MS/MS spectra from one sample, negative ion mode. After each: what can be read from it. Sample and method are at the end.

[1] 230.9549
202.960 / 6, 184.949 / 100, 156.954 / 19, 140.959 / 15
Likely inorganic or metal-containing ion. (p = 0.80). Retention time: 692 s. Energy setting: 30.

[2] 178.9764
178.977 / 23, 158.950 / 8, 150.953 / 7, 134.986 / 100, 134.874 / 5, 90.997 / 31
Likely inorganic or metal-containing ion. (p = 0.80). Retention time: 692 s. Energy setting: 30.

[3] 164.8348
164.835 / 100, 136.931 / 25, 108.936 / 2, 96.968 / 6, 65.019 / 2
Likely inorganic or metal-containing ion. A better scan would help confirm this. (p = 0.72). Retention time: 693 s. Energy setting: 30.

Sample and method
Species: Homo sapiens
Instrument: Thermo Q Exactive Plus Orbitrap
Method: HILIC, negative mode
Material: jejunum lumen supernatant
Time: time point 20
Sample: factor: Time point 20
Project: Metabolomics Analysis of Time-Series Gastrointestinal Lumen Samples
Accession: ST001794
